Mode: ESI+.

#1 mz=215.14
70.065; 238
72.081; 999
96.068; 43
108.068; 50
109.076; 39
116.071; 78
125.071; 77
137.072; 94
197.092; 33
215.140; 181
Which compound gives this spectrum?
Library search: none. No confident formula. Low-mass fragments fit 125.071 C6H9N2O+, 72.081 C4H10N+, 70.065 C4H8N+. Commonly read as 70.065 (proline immonium), though other structures fit. Retention time: 8.2 min.

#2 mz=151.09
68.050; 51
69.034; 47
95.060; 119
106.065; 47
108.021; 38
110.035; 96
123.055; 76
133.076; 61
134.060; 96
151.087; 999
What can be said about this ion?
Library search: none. No confident formula. Retention time: 8.4 min.

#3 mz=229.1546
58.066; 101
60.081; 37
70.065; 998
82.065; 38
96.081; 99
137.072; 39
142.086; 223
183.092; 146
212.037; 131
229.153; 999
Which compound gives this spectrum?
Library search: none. No confident formula. Low-mass fragments fit 142.086 C7H12NO2+, 96.081 C6H10N+, 70.065 C4H8N+, 58.066 C3H8N+. Commonly read as 70.065 (proline immonium), though other structures fit. Retention time: 8.2 min.

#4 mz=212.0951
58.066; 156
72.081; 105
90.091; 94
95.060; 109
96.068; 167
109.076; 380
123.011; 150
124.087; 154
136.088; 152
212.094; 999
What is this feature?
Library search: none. No confident formula. Low-mass fragments fit 124.087 C6H10N3+, 109.076 C6H9N2+, 95.060 C5H7N2+, 90.091 C4H12NO+, 72.081 C4H10N+, 58.066 C3H8N+. Retention time: 8.1 min.

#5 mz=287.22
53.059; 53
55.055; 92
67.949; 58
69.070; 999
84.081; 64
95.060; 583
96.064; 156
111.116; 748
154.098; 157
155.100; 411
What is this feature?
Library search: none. No confident formula. Low-mass fragments fit 154.098 C7H12N3O+, 111.116 C8H15+, 95.060 C5H7N2+, 84.081 C5H10N+, 69.070 C5H9+, 55.055 C4H7+. Retention time: 8.2 min.

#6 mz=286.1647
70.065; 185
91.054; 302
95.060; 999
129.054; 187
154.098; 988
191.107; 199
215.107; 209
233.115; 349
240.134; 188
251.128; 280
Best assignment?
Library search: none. No confident formula. Low-mass fragments fit 154.098 C7H12N3O+, 129.054 C6H9O3+, 95.060 C5H7N2+, 91.054 C7H7+, 70.065 C4H8N+. Commonly read as 91.054 (benzyl or tropylium), 70.065 (proline immonium), though other structures fit. Retention time: 8.3 min.

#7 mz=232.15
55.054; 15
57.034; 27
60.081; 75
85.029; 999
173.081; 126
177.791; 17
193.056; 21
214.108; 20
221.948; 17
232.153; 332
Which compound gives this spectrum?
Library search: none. No confident formula. Low-mass fragments fit 60.081 C3H10N+. Retention time: 8.2 min.

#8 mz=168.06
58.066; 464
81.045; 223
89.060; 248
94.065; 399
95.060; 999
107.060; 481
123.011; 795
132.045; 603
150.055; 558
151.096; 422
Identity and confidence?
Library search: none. No confident formula. Low-mass fragments fit 107.060 C6H7N2+, 95.060 C5H7N2+, 94.065 C6H8N+, 81.045 C4H5N2+. Retention time: 8.3 min.

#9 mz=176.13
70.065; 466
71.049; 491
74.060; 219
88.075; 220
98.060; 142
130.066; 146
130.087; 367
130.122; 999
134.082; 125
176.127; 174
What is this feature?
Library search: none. No confident formula. Low-mass fragments fit 134.082 C5H12NO3+, 130.087 C6H12NO2+, 74.060 C3H8NO+, 71.049 C4H7O+, 70.065 C4H8N+. Commonly read as 70.065 (proline immonium), though other structures fit. Retention time: 8.3 min.

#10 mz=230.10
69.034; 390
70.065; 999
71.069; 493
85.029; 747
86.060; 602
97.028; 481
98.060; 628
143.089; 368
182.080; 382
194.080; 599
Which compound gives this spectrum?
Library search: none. No confident formula. Low-mass fragments fit 86.060 C4H8NO+, 70.065 C4H8N+. Commonly read as 70.065 (proline immonium), though other structures fit. Retention time: 8.3 min.

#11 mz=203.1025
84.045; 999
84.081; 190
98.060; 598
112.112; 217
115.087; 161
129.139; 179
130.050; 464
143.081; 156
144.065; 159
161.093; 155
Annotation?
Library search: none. No confident formula. Low-mass fragments fit 144.065 C6H10NO3+, 143.081 C6H11N2O2+, 130.050 C5H8NO3+, 115.087 C5H11N2O+, 98.060 C5H8NO+, 84.081 C5H10N+, 84.045 C4H6NO+. Commonly read as 84.081 (lysine or pipecolate immonium), 84.045 (glutamate or glutamine fragment), though other structures fit. Retention time: 8.4 min.

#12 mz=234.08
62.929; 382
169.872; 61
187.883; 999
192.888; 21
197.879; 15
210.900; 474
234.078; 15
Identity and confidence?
Likely inorganic or metal-containing ion. Retention time: 8.4 min.

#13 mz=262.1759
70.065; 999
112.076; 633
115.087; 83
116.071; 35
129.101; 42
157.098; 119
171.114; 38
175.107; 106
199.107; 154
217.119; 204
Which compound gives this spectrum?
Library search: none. No confident formula. Low-mass fragments fit 115.087 C5H11N2O+, 112.076 C6H10NO+, 70.065 C4H8N+. Commonly read as 70.065 (proline immonium), though other structures fit. Retention time: 8.2 min.

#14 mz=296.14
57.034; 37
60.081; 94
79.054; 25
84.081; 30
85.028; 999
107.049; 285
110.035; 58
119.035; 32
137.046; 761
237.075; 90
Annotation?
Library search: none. No confident formula. Low-mass fragments fit 110.035 C4H4N3O+, 107.049 C7H7O+, 85.028 C4H5O2+, 60.081 C3H10N+. Commonly read as 85.028 (the acylcarnitine marker), though other structures fit. Retention time: 8.2 min.

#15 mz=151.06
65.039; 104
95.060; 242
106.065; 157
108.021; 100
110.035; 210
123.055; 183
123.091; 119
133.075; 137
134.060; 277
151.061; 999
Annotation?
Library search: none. No confident formula. Low-mass fragments fit 123.055 C6H7N2O+, 110.035 C4H4N3O+, 95.060 C5H7N2+. Retention time: 8.4 min.

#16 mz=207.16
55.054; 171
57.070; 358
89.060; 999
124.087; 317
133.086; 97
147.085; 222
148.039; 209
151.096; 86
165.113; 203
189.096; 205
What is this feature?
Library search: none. No confident formula. Low-mass fragments fit 165.113 C8H13N4+, 133.086 C6H13O3+, 124.087 C6H10N3+, 89.060 C4H9O2+, 57.070 C4H9+. Commonly read as 89.060 (polyethylene glycol unit), though other structures fit. Retention time: 8.3 min.

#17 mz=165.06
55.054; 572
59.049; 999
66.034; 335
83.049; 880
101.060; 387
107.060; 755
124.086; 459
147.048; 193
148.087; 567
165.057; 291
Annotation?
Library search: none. No confident formula. Low-mass fragments fit 59.049 C3H7O+, 55.054 C4H7+. Retention time: 8.3 min.

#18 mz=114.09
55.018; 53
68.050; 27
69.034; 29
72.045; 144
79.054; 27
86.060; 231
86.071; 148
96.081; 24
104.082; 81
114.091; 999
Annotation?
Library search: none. No confident formula. Low-mass fragments fit 96.081 C6H10N+, 86.071 C3H8N3+, 86.060 C4H8NO+, 72.045 C3H6NO+, 69.034 C4H5O+, 68.050 C4H6N+, 55.018 C3H3O+. Retention time: 8.3 min.

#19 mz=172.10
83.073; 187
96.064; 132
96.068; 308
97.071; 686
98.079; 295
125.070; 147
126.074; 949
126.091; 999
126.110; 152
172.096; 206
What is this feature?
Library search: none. No confident formula. Retention time: 8.3 min.

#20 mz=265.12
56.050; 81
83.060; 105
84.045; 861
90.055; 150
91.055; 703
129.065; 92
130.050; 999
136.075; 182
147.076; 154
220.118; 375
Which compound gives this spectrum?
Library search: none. No confident formula. Low-mass fragments fit 147.076 C5H11N2O3+, 130.050 C5H8NO3+, 129.065 C5H9N2O2+, 91.055 C7H7+, 90.055 C3H8NO2+, 84.045 C4H6NO+, 83.060 C4H7N2+, 56.050 C3H6N+. Commonly read as 91.055 (benzyl or tropylium), 84.045 (glutamate or glutamine fragment), though other structures fit. Retention time: 8.4 min.

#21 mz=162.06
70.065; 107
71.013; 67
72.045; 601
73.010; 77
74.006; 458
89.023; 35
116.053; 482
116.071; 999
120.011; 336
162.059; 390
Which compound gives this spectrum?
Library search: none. No confident formula. Low-mass fragments fit 116.071 C5H10NO2+, 72.045 C3H6NO+, 71.013 C3H3O2+, 70.065 C4H8N+. Retention time: 8.2 min.

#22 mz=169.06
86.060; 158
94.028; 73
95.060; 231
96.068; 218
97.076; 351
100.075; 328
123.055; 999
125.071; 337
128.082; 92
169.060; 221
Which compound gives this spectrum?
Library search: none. No confident formula. Low-mass fragments fit 125.071 C6H9N2O+, 123.055 C6H7N2O+, 100.075 C5H10NO+, 97.076 C5H9N2+, 95.060 C5H7N2+, 94.028 C5H4NO+, 86.060 C4H8NO+. Retention time: 8.3 min.

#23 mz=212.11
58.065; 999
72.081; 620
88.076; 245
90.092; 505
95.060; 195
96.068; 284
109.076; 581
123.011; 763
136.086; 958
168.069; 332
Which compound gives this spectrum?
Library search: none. No confident formula. Low-mass fragments fit 88.076 C4H10NO+, 72.081 C4H10N+, 58.065 C3H8N+. Retention time: 8.2 min.

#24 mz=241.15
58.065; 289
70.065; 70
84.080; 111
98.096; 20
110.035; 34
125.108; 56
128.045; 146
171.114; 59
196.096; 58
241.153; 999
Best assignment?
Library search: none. No confident formula. Low-mass fragments fit 125.108 C7H13N2+, 98.096 C6H12N+, 84.080 C5H10N+, 70.065 C4H8N+, 58.065 C3H8N+. Commonly read as 84.080 (lysine or pipecolate immonium), 70.065 (proline immonium), though other structures fit. Retention time: 8.3 min.

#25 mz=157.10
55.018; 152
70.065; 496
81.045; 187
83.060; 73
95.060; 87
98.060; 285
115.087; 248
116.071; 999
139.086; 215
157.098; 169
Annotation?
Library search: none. No confident formula. Retention time: 8.2 min.

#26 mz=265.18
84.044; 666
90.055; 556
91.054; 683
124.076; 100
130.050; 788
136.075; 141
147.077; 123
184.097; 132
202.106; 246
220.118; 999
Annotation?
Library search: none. No confident formula. Low-mass fragments fit 91.054 C7H7+. Commonly read as 91.054 (benzyl or tropylium), though other structures fit. Retention time: 8.2 min.

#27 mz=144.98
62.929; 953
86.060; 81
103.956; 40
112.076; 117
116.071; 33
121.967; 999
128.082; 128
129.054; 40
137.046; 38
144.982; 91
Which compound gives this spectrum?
Likely inorganic or metal-containing ion. Retention time: 8.2 min.

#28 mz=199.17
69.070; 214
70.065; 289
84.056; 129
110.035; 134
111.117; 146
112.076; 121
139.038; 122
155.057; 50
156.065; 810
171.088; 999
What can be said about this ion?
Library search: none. No confident formula. Low-mass fragments fit 111.117 C8H15+, 69.070 C5H9+. Retention time: 8.3 min.

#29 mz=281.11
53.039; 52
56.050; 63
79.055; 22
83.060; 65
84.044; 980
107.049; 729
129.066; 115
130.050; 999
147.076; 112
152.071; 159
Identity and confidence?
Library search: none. No confident formula. Low-mass fragments fit 152.071 C8H10NO2+, 147.076 C5H11N2O3+, 130.050 C5H8NO3+, 129.066 C5H9N2O2+, 107.049 C7H7O+, 84.044 C4H6NO+, 83.060 C4H7N2+, 56.050 C3H6N+, 53.039 C4H5+. Commonly read as 84.044 (glutamate or glutamine fragment), though other structures fit. Retention time: 8.3 min.

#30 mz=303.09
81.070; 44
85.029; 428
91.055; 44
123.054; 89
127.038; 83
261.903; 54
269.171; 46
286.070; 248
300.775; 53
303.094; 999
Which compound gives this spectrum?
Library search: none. No confident formula. Low-mass fragments fit 85.029 C4H5O2+, 81.070 C6H9+. Retention time: 8.4 min.

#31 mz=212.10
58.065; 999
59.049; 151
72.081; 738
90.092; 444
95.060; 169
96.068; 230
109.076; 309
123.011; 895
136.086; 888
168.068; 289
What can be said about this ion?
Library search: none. No confident formula. Low-mass fragments fit 90.092 C4H12NO+, 72.081 C4H10N+, 59.049 C3H7O+, 58.065 C3H8N+. Retention time: 8.3 min.

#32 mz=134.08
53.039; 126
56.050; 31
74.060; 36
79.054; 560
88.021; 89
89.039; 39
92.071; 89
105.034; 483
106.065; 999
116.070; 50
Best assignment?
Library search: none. No confident formula. Low-mass fragments fit 92.071 C3H10NO2+. Retention time: 8.2 min.

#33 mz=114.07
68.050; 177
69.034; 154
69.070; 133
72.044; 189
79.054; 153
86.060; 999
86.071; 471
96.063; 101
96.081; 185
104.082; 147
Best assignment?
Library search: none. No confident formula. Retention time: 8.2 min.

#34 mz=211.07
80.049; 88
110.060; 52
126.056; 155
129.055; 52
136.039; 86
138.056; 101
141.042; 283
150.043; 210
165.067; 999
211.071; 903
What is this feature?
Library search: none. No confident formula. Low-mass fragments fit 129.055 C6H9O3+, 110.060 C6H8NO+, 80.049 C5H6N+. Retention time: 8.3 min.

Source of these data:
Species: Homo sapiens
Instrument: Q Exactive
Sample metadata: clinical group: resistant hypertension patients; material: urine; extract: chloroform/methanol/water (1:3:1); smoking: NonSmoker; method: pHILIC, Q Exactive, positive mode MS/MS
Title: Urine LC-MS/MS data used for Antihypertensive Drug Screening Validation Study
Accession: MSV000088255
